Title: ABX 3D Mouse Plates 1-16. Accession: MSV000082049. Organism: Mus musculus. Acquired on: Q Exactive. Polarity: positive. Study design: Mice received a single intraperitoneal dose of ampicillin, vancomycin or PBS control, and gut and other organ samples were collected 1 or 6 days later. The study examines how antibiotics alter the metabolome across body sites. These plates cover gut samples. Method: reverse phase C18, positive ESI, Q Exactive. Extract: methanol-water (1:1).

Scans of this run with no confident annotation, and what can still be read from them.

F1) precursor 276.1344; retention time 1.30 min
> Ion at 70.0655, int. 225 [C4H8N+]
> Ion at 72.0812, int. 66 [C4H10N+]
> Ion at 84.0447, int. 81 [C4H6NO+ (C10H12N2O2 lost)]
> Ion at 84.0810, int. 74 [C5H10N+ (C9H8N2O3 lost)]
> Ion at 86.0967, int. 91 [C5H12N+ (C9H6N2O3 lost)]
> Ion at 99.0556, int. 72 [C4H7N2O+ (C10H11NO2 lost)]
> Ion at 110.0714, int. 101 [C5H8N3+ (C9H10O3 lost)]
> Ion at 120.0810, int. 104 [C8H10N+ (C6H8N2O3 lost)]
> Ion at 129.1021, int. 104
> Ion at 146.0603, int. 145 [C9H8NO+ (C5H10N2O2 lost)]
> Ion at 156.0769, int. 58 [C6H10N3O2+ (C8H8O lost)]
> Ion at 159.0921, int. 66 [C10H11N2+ (C4H7NO3 lost)]
> Ion at 188.0709, int. 1000 [C11H10NO2+ (C3H8N2O lost)]
> Ion at 205.0978, int. 428 [C11H13N2O2+ (C3H5NO lost)]
> Ion at 276.1343, int. 71 [C14H18N3O3+ (precursor)]
[M+H]+ of C14H17N3O3; probably Alanyl-tryptophan, CC(N)C(=O)NC(Cc1c[nH]c2ccccc12)C(=O)O or a near isomer. Confidence 0.71.
Possible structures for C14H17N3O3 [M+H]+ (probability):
  Alanyl-tryptophan, CC(N)C(=O)NC(Cc1c[nH]c2ccccc12)C(=O)O 71%
  none of these 29%

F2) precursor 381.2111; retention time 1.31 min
> Ion at 56.0497, int. 14 [C3H6N+]
> Ion at 70.0655, int. 141 [C4H8N+]
> Ion at 72.0811, int. 83 [C4H10N+]
> Ion at 84.0445, int. 66 [C4H6NO+]
> Ion at 84.0809, int. 87 [C5H10N+]
> Ion at 86.0966, int. 253 [C5H12N+]
> Ion at 87.1002, int. 21
> Ion at 102.0553, int. 20 [C4H8NO2+]
> Ion at 109.0805, int. 15
> Ion at 110.0716, int. 118 [C5H8N3+]
> Ion at 116.0709, int. 17 [C5H10NO2+]
> Ion at 120.0810, int. 66 [C8H10N+]
> Ion at 123.0530, int. 28 [C4H8N2NaO+]
> Ion at 129.1023, int. 75
> Ion at 136.0764, int. 23 [C8H10NO+]
> Ion at 151.0479, int. 19 [C5H8N2NaO2+]
> Ion at 156.0775, int. 28
> Ion at 169.0592, int. 106 [C5H10N2NaO3+]
> Ion at 197.0894, int. 20 [C7H14N2NaO3+ (C9H16N2O2 lost)]
> Ion at 211.1057, int. 32 [C8H16N2NaO3+ (C8H14N2O2 lost)]
> Ion at 221.1036, int. 33
> Ion at 223.1554, int. 21 [C11H19N4O+ (C5H11NaO4 lost)]
> Ion at 236.1378, int. 37 [C10H19N3NaO2+ (C6H11NO3 lost)]
> Ion at 240.2334, int. 17 [C15H30NO+ (CN3NaO4 lost)]
> Ion at 249.0985, int. 27
> Ion at 264.1325, int. 23 [C11H19N3NaO3+ (C5H11NO2 lost)]
> Ion at 264.1688, int. 54 [C12H23N3NaO2+ (C4H7NO3 lost)]
> Ion at 278.1830, int. 27 [C13H25N3NaO2+ (C3H5NO3 lost)]
> Ion at 282.1427, int. 295 [C11H21N3NaO4+ (C5H9NO lost)]
> Ion at 310.1756, int. 112 [C15H24N3O4+ (CH6NNaO lost)]
> Ion at 317.2662, int. 18
> Ion at 381.2112, int. 1000 [C16H30N4NaO5+ (precursor)]
Likely formula C16H30N4O5 ([M+Na]+, ion C16H30N4NaO5+). This ion alone may not settle the call. Confidence 0.86.

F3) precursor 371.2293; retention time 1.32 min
> Ion at 70.0655, int. 1000 [C4H8N+]
> Ion at 72.0812, int. 440 [C4H10N+]
> Ion at 74.0603, int. 99 [C3H8NO+]
> Ion at 84.0444, int. 151 [C4H6NO+]
> Ion at 84.0810, int. 346 [C5H10N+]
> Ion at 86.0966, int. 858 [C5H12N+]
> Ion at 102.0550, int. 43 [C4H8NO2+]
> Ion at 110.0714, int. 377 [C5H8N3+]
> Ion at 115.0867, int. 42 [C5H11N2O+]
> Ion at 116.0708, int. 184 [C5H10NO2+]
> Ion at 127.0865, int. 185 [C6H11N2O+]
> Ion at 129.1025, int. 263
> Ion at 130.0502, int. 46 [C5H8NO3+]
> Ion at 143.1179, int. 106 [C7H15N2O+]
> Ion at 155.0817, int. 207 [C7H11N2O2+]
> Ion at 156.0764, int. 182 [C6H10N3O2+]
> Ion at 157.1335, int. 120 [C8H17N2O+]
> Ion at 169.1340, int. 96 [C9H17N2O+]
> Ion at 185.1284, int. 82 [C9H17N2O2+ (C8H14N2O3 lost)]
> Ion at 187.1081, int. 214 [C8H15N2O3+ (C9H16N2O2 lost)]
> Ion at 197.1286, int. 103 [C10H17N2O2+ (C7H14N2O3 lost)]
> Ion at 201.1232, int. 158 [C9H17N2O3+ (C8H14N2O2 lost)]
> Ion at 215.1395, int. 249 [C10H19N2O3+ (C7H12N2O2 lost)]
> Ion at 229.1551, int. 168 [C11H21N2O3+ (C6H10N2O2 lost)]
> Ion at 244.1648, int. 42 [C11H22N3O3+ (C6H9NO2 lost)]
> Ion at 258.1451, int. 114 [C11H20N3O4+ (C6H11NO lost)]
> Ion at 284.1236, int. 40 [C12H18N3O5+ (C5H13N lost)]
> Ion at 320.6865, int. 41
Likely formula C17H30N4O5 ([M+H]+, ion C17H31N4O5+). A better scan would help confirm this. Confidence 0.83.

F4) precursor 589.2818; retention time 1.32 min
> Ion at 70.0655, int. 188 [C4H8N+]
> Ion at 72.0812, int. 126 [C4H10N+]
> Ion at 84.0447, int. 123 [C4H6NO+]
> Ion at 84.0810, int. 88 [C5H10N+]
> Ion at 86.0966, int. 1000 [C5H12N+]
> Ion at 101.0711, int. 416 [C4H9N2O+]
> Ion at 102.0550, int. 384 [C4H8NO2+]
> Ion at 129.0661, int. 563 [C5H9N2O2+]
> Ion at 129.1023, int. 91
> Ion at 133.0612, int. 121 [C4H9N2O3+]
> Ion at 148.0606, int. 120 [C5H10NO4+]
> Ion at 157.1340, int. 157 [C8H17N2O+]
> Ion at 169.1344, int. 41 [C9H17N2O+]
> Ion at 173.0931, int. 168 [C7H13N2O3+]
> Ion at 185.1290, int. 95 [C9H17N2O2+]
> Ion at 197.1284, int. 49 [C10H17N2O2+]
> Ion at 199.1811, int. 111 [C11H23N2O+]
> Ion at 201.0873, int. 238 [C8H13N2O4+]
> Ion at 201.1235, int. 45 [C9H17N2O3+]
> Ion at 227.1752, int. 43 [C12H23N2O2+]
> Ion at 258.1084, int. 336 [C10H16N3O5+]
> Ion at 261.1447, int. 88 [C11H21N2O5+]
> Ion at 326.1718, int. 81 [C15H24N3O5+]
> Ion at 329.1458, int. 268
> Ion at 353.1844, int. 42
> Ion at 442.2314, int. 110
Likely formula C24H40N6O11 ([M+H]+, ion C24H41N6O11+). Confidence 0.89.

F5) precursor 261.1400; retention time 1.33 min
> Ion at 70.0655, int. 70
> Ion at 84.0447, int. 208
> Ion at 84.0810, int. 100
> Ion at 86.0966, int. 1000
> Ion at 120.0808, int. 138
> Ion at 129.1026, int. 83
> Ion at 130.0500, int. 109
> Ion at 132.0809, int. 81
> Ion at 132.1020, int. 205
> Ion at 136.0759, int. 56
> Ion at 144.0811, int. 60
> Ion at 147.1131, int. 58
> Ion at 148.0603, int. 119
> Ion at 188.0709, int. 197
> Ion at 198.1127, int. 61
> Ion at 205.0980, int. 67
Low-mass fragments fit 147.1131 C6H15N2O2+, 132.1020 C6H14NO2+, 120.0808 C8H10N+, 86.0966 C5H12N+, 84.0810 C5H10N+, 84.0447 C4H6NO+, 70.0655 C4H8N+. Commonly read as 86.0966 (leucine or isoleucine immonium), 84.0447 (glutamate or glutamine fragment), though other structures fit. No confident formula. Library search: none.

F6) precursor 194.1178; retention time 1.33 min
> Ion at 58.0657, int. 200 [C3H8N+ (C8H8O2 lost)]
> Ion at 107.0492, int. 52 [C7H7O+ (C4H9NO lost)]
> Ion at 135.0442, int. 706 [C8H7O2+ (C3H9N lost)]
> Ion at 170.9143, int. 39
> Ion at 188.9246, int. 87
> Ion at 194.1179, int. 1000 [C11H16NO2+ (precursor)]
[M]+ of C11H16NO2; best candidate, uncertain: (4-carboxyphenyl)methyl-trimethylazanium, C[N+](C)(C)Cc1ccc(C(=O)O)cc1. Confidence 0.57.
Possible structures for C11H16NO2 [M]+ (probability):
  (4-carboxyphenyl)methyl-trimethylazanium, C[N+](C)(C)Cc1ccc(C(=O)O)cc1 57%
  (3-carboxyphenyl)methyl-trimethylazanium, C[N+](C)(C)Cc1cccc(C(=O)O)c1 6%
  none of these 37%

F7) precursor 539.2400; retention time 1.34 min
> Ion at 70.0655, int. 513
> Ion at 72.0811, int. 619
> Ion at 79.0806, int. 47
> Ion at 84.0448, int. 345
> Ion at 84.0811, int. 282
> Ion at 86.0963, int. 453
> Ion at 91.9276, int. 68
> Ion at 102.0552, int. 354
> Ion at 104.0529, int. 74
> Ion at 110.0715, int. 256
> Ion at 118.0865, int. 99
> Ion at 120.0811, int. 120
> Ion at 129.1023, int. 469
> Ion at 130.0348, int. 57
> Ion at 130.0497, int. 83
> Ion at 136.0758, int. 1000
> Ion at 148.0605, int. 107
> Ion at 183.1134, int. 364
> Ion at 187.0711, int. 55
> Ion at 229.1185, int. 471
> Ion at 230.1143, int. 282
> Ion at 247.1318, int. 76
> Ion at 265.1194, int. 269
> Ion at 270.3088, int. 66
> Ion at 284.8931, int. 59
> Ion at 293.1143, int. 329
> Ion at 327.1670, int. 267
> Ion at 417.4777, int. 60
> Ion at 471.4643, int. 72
Low-mass fragments fit 136.0758 C8H10NO+, 130.0497 C5H8NO3+, 120.0811 C8H10N+, 118.0865 C5H12NO2+, 110.0715 C5H8N3+, 102.0552 C4H8NO2+, 86.0963 C5H12N+, 84.0811 C5H10N+, 84.0448 C4H6NO+, 72.0811 C4H10N+, 70.0655 C4H8N+. Commonly read as 136.0758 (tyrosine immonium), 110.0715 (histidine immonium), 86.0963 (leucine or isoleucine immonium), though other structures fit. Candidate ion formulas, none certain: C29H35N2O8+, score 0.09. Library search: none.

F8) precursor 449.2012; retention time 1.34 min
> Ion at 60.0449, int. 73 [C2H6NO+]
> Ion at 70.0656, int. 999 [C4H8N+]
> Ion at 72.0811, int. 683 [C4H10N+]
> Ion at 84.0448, int. 187 [C4H6NO+]
> Ion at 84.0810, int. 204 [C5H10N+]
> Ion at 86.0967, int. 1000 [C5H12N+]
> Ion at 87.0555, int. 94 [C3H7N2O+]
> Ion at 87.0999, int. 72
> Ion at 102.0551, int. 228 [C4H8NO2+]
> Ion at 104.0529, int. 380
> Ion at 110.0713, int. 66 [C5H8N3+]
> Ion at 116.0707, int. 116 [C5H10NO2+]
> Ion at 120.0810, int. 242 [C8H10N+]
> Ion at 129.1023, int. 232
> Ion at 130.0505, int. 99 [C5H8NO3+]
> Ion at 143.1181, int. 363 [C7H15N2O+]
> Ion at 150.0583, int. 126
> Ion at 157.0964, int. 58 [C7H13N2O2+]
> Ion at 157.1346, int. 106 [C8H17N2O+]
> Ion at 159.0910, int. 84 [C10H11N2+]
> Ion at 159.1127, int. 54 [C7H15N2O2+]
> Ion at 167.0825, int. 73
> Ion at 169.1343, int. 83 [C9H17N2O+]
> Ion at 171.1131, int. 230 [C8H15N2O2+]
> Ion at 173.0918, int. 67 [C7H13N2O3+]
> Ion at 173.1287, int. 75 [C8H17N2O2+]
> Ion at 187.0866, int. 56 [C11H11N2O+]
> Ion at 187.1076, int. 344 [C8H15N2O3+]
> Ion at 201.1250, int. 86 [C12H18NaO+]
> Ion at 203.1025, int. 118 [C8H15N2O4+]
> Ion at 213.0876, int. 212 [C9H13N2O4+]
> Ion at 217.0831, int. 71
> Ion at 217.1374, int. 84
> Ion at 261.0913, int. 239
> Ion at 337.1488, int. 77 [C13H22N4NaO5+ (C6H8O2 lost)]
> Ion at 343.2435, int. 57
Likely formula C19H30N4O7 ([M+Na]+, ion C19H30N4NaO7+). A better scan would help confirm this. Confidence 0.82.

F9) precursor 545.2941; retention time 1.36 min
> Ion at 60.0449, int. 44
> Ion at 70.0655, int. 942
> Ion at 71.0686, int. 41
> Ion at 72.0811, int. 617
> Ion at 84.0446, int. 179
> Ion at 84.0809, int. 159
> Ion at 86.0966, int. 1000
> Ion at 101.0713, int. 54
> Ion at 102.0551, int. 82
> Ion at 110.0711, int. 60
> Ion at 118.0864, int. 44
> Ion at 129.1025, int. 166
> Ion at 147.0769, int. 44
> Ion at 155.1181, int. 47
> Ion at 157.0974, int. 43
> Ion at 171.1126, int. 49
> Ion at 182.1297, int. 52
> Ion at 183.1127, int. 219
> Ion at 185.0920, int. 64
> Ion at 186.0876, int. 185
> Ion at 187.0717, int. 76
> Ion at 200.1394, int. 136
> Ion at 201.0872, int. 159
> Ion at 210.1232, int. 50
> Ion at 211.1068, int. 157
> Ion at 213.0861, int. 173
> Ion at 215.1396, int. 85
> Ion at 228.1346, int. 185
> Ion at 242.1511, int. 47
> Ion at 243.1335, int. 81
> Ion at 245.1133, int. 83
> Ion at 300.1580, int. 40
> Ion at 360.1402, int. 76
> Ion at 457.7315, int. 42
Low-mass fragments fit 110.0711 C5H8N3+, 102.0551 C4H8NO2+, 101.0713 C4H9N2O+, 86.0966 C5H12N+, 84.0809 C5H10N+, 84.0446 C4H6NO+, 72.0811 C4H10N+, 70.0655 C4H8N+. Commonly read as 86.0966 (leucine or isoleucine immonium), 84.0809 (lysine or pipecolate immonium), 84.0446 (glutamate or glutamine fragment), though other structures fit. No confident formula. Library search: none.

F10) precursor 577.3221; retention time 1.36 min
> Ion at 70.0655, int. 204 [C4H8N+]
> Ion at 72.0811, int. 453 [C4H10N+]
> Ion at 74.0605, int. 56 [C3H8NO+]
> Ion at 84.0810, int. 248 [C5H10N+]
> Ion at 86.0967, int. 1000 [C5H12N+]
> Ion at 102.0551, int. 47 [C4H8NO2+]
> Ion at 104.0532, int. 62
> Ion at 120.0655, int. 52 [C4H10NO3+]
> Ion at 129.1026, int. 263
> Ion at 136.0757, int. 44 [C8H10NO+]
> Ion at 141.1017, int. 66 [C7H13N2O+]
> Ion at 150.0590, int. 41
> Ion at 157.1337, int. 164 [C8H17N2O+]
> Ion at 159.0768, int. 77 [C6H11N2O3+]
> Ion at 159.1134, int. 216 [C7H15N2O2+]
> Ion at 171.0773, int. 76 [C7H11N2O3+]
> Ion at 173.1285, int. 41 [C8H17N2O2+]
> Ion at 185.1287, int. 243 [C9H17N2O2+]
> Ion at 187.1098, int. 128 [C11H13N3+•]
> Ion at 189.0880, int. 55
> Ion at 201.1238, int. 41 [C9H17N2O3+]
> Ion at 207.0985, int. 81
> Ion at 213.1239, int. 146 [C10H17N2O3+]
> Ion at 229.1176, int. 42 [C10H17N2O4+]
> Ion at 242.1520, int. 49
> Ion at 254.1496, int. 326 [C12H20N3O3+]
> Ion at 272.1613, int. 131 [C12H22N3O4+]
> Ion at 298.1403, int. 46 [C13H20N3O5+]
> Ion at 325.2244, int. 57 [C16H29N4O3+]
> Ion at 343.2355, int. 57
> Ion at 353.2207, int. 166 [C19H31NO5+•]
Ion formula probably C24H45N6O10+. This ion alone may not settle the call. Confidence 0.58.

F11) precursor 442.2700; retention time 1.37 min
> Ion at 70.0655, int. 1000 [C4H8N+]
> Ion at 72.0811, int. 688 [C4H10N+]
> Ion at 74.0179, int. 40
> Ion at 84.0445, int. 70 [C4H6NO+]
> Ion at 84.0811, int. 272 [C5H10N+]
> Ion at 86.0966, int. 667 [C5H12N+]
> Ion at 87.0555, int. 87 [C3H7N2O+]
> Ion at 101.0710, int. 74 [C4H9N2O+]
> Ion at 102.0547, int. 95 [C4H8NO2+]
> Ion at 110.0715, int. 209 [C5H8N3+]
> Ion at 116.0709, int. 272 [C5H10NO2+]
> Ion at 129.1023, int. 213
> Ion at 155.0817, int. 41 [C7H11N2O2+]
> Ion at 156.0766, int. 49 [C6H10N3O2+]
> Ion at 169.1341, int. 93 [C9H17N2O+]
> Ion at 171.0766, int. 91 [C7H11N2O3+]
> Ion at 171.1126, int. 68 [C8H15N2O2+]
> Ion at 173.0925, int. 99 [C7H13N2O3+]
> Ion at 185.1655, int. 293 [C10H21N2O+]
> Ion at 185.8510, int. 41
> Ion at 187.1067, int. 48
> Ion at 195.0769, int. 97 [C9H11N2O3+]
> Ion at 196.0608, int. 95 [C9H10NO4+]
> Ion at 212.1035, int. 100 [C9H14N3O3+]
> Ion at 213.0873, int. 97 [C9H13N2O4+]
> Ion at 213.1235, int. 158 [C10H17N2O3+]
> Ion at 213.1601, int. 148 [C11H21N2O2+]
> Ion at 227.1026, int. 72 [C10H15N2O4+]
> Ion at 230.1143, int. 214 [C9H16N3O4+]
> Ion at 231.0985, int. 78
> Ion at 238.2918, int. 43
> Ion at 309.6706, int. 43
> Ion at 327.2033, int. 45
Ion formula probably C25H36N3O4+. This spectrum alone may not be enough to confirm it. Confidence 0.59.

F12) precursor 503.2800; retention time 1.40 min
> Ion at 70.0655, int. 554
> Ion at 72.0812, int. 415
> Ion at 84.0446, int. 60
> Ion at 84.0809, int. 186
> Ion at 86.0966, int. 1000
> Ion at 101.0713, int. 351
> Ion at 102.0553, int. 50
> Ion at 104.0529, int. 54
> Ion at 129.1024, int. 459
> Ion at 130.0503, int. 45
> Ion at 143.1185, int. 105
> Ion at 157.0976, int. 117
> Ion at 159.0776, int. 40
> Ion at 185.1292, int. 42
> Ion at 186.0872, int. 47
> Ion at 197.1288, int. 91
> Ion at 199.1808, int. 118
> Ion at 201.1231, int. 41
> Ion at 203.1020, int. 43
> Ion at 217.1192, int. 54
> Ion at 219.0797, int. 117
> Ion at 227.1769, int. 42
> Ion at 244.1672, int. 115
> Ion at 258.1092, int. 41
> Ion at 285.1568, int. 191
Low-mass fragments fit 157.0976 C7H13N2O2+, 143.1185 C7H15N2O+, 101.0713 C4H9N2O+, 86.0966 C5H12N+, 84.0809 C5H10N+, 84.0446 C4H6NO+, 72.0812 C4H10N+, 70.0655 C4H8N+. Commonly read as 86.0966 (leucine or isoleucine immonium), 84.0809 (lysine or pipecolate immonium), 70.0655 (proline immonium), though other structures fit. No confident formula. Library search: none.

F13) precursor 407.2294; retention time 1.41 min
> Ion at 70.0656, int. 211 [C4H8N+]
> Ion at 72.0812, int. 128 [C4H10N+]
> Ion at 84.0447, int. 135 [C4H6NO+]
> Ion at 84.0811, int. 82 [C5H10N+]
> Ion at 86.0966, int. 1000 [C5H12N+]
> Ion at 101.0712, int. 75 [C4H9N2O+]
> Ion at 110.0716, int. 163 [C5H8N3+]
> Ion at 120.0810, int. 636 [C8H10N+]
> Ion at 129.1024, int. 89
> Ion at 130.0501, int. 580 [C5H8NO3+]
> Ion at 147.0767, int. 831 [C5H11N2O3+]
> Ion at 233.1654, int. 336 [C14H21N2O+ (C6H10N2O4 lost)]
> Ion at 261.1603, int. 71 [C15H21N2O2+ (C5H10N2O3 lost)]
> Ion at 294.1443, int. 161 [C14H20N3O4+ (C6H11NO lost)]
[M+H]+ of C20H30N4O5; a weak lead is Leu-Phe-Gln, CC(C)CC(N)C(=O)NC(Cc1ccccc1)C(=O)NC(CCC(N)=O)C(=O)O or something close to it. Likely class: Polypeptides. Confidence 0.53.
Possible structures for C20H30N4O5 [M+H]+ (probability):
  Leu-Phe-Gln, CC(C)CC(N)C(=O)NC(Cc1ccccc1)C(=O)NC(CCC(N)=O)C(=O)O 21%
  Ile-Phe-Gln, CCC(C)C(N)C(=O)NC(Cc1ccccc1)C(=O)NC(CCC(N)=O)C(=O)O 18%
  none of these 61%

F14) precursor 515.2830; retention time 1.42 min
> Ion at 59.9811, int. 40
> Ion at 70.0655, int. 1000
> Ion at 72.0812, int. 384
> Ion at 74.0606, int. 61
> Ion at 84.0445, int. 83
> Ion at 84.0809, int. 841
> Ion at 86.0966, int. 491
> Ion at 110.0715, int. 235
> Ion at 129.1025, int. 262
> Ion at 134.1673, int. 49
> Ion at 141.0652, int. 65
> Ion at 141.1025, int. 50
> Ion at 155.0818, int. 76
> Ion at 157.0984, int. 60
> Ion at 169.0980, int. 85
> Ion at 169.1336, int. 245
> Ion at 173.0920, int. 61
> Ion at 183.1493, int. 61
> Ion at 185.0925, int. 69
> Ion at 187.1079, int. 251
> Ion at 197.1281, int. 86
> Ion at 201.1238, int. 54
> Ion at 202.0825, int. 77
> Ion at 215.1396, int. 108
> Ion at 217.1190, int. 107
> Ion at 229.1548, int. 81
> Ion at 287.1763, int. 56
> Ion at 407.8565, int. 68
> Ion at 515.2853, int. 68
Low-mass fragments fit 173.0920 C7H13N2O3+, 169.1336 C9H17N2O+, 155.0818 C7H11N2O2+, 141.1025 C7H13N2O+, 110.0715 C5H8N3+, 86.0966 C5H12N+, 84.0809 C5H10N+, 84.0445 C4H6NO+, 74.0606 C3H8NO+, 72.0812 C4H10N+, 70.0655 C4H8N+. Commonly read as 110.0715 (histidine immonium), 86.0966 (leucine or isoleucine immonium), 84.0809 (lysine or pipecolate immonium), though other structures fit. Candidate ion formulas, none certain: C22H39N6O8+, score 0.13. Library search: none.

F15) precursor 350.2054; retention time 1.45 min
> Ion at 55.0547, int. 39 [C4H7+]
> Ion at 56.0500, int. 45 [C3H6N+]
> Ion at 60.0449, int. 43 [C2H6NO+]
> Ion at 70.0655, int. 531 [C4H8N+]
> Ion at 71.9796, int. 25
> Ion at 72.0812, int. 424 [C4H10N+]
> Ion at 74.0603, int. 61 [C3H8NO+]
> Ion at 84.0446, int. 134 [C4H6NO+]
> Ion at 84.0810, int. 211 [C5H10N+]
> Ion at 86.0966, int. 579 [C5H12N+]
> Ion at 88.9844, int. 33 [H2NaO4+]
> Ion at 102.0552, int. 44 [C4H8NO2+]
> Ion at 104.0530, int. 117
> Ion at 110.0714, int. 322 [C5H8N3+]
> Ion at 112.0757, int. 42
> Ion at 116.0707, int. 47 [C5H10NO2+]
> Ion at 120.0811, int. 144 [C8H10N+]
> Ion at 122.9898, int. 31
> Ion at 129.1027, int. 185
> Ion at 130.0508, int. 45 [C5H8NO3+]
> Ion at 138.0529, int. 479 [C5H9NNaO2+]
> Ion at 140.0685, int. 56 [C5H11NNaO2+]
> Ion at 156.0775, int. 131 [C6H10N3O2+ (C10H19NaO2 lost)]
> Ion at 159.0920, int. 39 [C10H11N2+ (C6H18NNaO4 lost)]
> Ion at 160.0794, int. 153
> Ion at 166.0614, int. 63 [C7H8N3O2+ (C9H21NaO2 lost)]
> Ion at 188.0711, int. 139 [C11H10NO2+ (C5H19N2NaO2 lost)]
> Ion at 203.1025, int. 66 [C8H15N2O4+ (C8H14NNa lost)]
> Ion at 205.0990, int. 62
> Ion at 219.1361, int. 55 [C12H20NaO2+ (C4H9N3O2 lost)]
> Ion at 237.1346, int. 67
> Ion at 253.0927, int. 32
> Ion at 253.1519, int. 506 [C11H22N2NaO3+ (C5H7NO lost)]
> Ion at 332.2079, int. 45
> Ion at 350.2061, int. 1000 [C16H29N3NaO4+ (precursor)]
Likely formula C16H29N3O4 ([M+Na]+, ion C16H29N3NaO4+). Confidence 0.78.

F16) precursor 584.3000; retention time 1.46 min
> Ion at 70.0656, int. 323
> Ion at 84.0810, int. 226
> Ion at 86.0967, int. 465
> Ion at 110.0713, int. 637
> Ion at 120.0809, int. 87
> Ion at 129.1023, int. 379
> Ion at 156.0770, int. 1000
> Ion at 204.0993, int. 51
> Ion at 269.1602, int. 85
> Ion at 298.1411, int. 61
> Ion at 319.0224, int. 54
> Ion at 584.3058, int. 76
Low-mass fragments fit 156.0770 C6H10N3O2+, 120.0809 C8H10N+, 110.0713 C5H8N3+, 86.0967 C5H12N+, 84.0810 C5H10N+, 70.0656 C4H8N+. Commonly read as 110.0713 (histidine immonium), 86.0967 (leucine or isoleucine immonium), 84.0810 (lysine or pipecolate immonium), though other structures fit. No confident formula. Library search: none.
